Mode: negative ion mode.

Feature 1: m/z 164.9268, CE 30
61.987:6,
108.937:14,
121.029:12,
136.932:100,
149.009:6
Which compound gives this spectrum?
Likely inorganic or metal-containing ion. The spectrum may be mixed. Observed at 7.1 min.

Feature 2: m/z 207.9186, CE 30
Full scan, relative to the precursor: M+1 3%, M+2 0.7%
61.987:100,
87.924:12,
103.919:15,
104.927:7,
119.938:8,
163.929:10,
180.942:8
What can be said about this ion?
Likely inorganic or metal-containing ion. Observed at 7.1 min.

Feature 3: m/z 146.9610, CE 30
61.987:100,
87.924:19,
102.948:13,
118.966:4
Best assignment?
Likely inorganic or metal-containing ion. The spectrum may be mixed. Observed at 7.2 min.

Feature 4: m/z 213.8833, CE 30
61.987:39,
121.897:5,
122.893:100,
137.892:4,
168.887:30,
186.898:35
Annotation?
Likely inorganic or metal-containing ion. Observed at 7.2 min.

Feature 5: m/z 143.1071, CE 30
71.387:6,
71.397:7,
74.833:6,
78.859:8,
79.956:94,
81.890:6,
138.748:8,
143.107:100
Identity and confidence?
Likely inorganic or metal-containing ion. This scan alone may not settle the call. The spectrum may be mixed. Observed at 7.0 min.

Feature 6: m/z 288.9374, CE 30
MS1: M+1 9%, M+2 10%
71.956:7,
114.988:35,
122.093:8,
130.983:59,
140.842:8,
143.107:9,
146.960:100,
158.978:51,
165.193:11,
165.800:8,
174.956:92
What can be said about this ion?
Likely inorganic or metal-containing ion. Observed at 7.1 min.

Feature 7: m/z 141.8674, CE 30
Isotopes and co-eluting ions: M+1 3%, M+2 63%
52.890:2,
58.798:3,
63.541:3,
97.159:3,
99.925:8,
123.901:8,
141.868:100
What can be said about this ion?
Likely inorganic or metal-containing ion. This scan alone may not settle the call. Observed at 7.2 min.

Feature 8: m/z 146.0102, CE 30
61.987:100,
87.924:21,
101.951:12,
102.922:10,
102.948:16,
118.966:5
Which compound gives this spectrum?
Likely inorganic or metal-containing ion. This scan alone may not settle the call. The spectrum may be mixed. Observed at 7.0 min.

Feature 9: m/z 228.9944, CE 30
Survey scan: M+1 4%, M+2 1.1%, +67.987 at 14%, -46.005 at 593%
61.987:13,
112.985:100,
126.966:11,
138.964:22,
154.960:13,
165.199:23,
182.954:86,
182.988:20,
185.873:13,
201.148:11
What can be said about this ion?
Tentative composition C4H3F6O4-. Much of the strong signal is not assigned to this ion. Observed at 7.1 min.

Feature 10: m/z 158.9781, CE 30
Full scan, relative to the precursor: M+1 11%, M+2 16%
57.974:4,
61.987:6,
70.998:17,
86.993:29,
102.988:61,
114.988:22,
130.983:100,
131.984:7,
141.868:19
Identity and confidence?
Neutral losses: CO to 130.983, CO2 to 114.988. No formula scored well. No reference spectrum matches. Observed at 7.2 min.

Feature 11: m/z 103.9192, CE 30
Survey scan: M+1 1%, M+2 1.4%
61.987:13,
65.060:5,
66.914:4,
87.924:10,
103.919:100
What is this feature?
Likely inorganic or metal-containing ion. Observed at 7.1 min.

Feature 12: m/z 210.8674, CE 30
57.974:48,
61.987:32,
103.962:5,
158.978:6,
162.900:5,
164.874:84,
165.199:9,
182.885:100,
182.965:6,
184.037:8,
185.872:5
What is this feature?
Likely inorganic or metal-containing ion. Observed at 7.0 min.

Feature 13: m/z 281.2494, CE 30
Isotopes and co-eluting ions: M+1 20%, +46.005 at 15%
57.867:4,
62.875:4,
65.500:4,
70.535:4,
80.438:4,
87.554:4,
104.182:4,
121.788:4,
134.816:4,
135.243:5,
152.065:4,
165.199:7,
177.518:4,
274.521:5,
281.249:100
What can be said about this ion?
Tentative composition C18H33O2-. This scan alone may not settle the call. Observed at 7.2 min.

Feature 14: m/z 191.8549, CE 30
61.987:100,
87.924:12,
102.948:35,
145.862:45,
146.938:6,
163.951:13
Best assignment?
Likely inorganic or metal-containing ion. The spectrum may be mixed. Observed at 7.0 min.

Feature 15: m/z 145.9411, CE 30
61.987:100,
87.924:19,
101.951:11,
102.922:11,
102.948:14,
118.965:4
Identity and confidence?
Likely inorganic or metal-containing ion. The spectrum may be mixed. Observed at 7.2 min.

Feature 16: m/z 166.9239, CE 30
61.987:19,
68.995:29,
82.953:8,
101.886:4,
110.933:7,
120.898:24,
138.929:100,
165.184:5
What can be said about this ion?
Likely inorganic or metal-containing ion. Observed at 7.2 min.

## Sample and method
Species: Homo sapiens
MS platform: Thermo Q Exactive Orbitrap
Run details: strain: 5637 bladder cancer cell line; material: cultured cells; method: negative mode, reversed phase; time: 24 h; treatment: Hypoxia plus glucose restriction; chromatography: Reversed phase; Acquity UPLC HSS T3 (150 x 2.1mm,1.8um)
Data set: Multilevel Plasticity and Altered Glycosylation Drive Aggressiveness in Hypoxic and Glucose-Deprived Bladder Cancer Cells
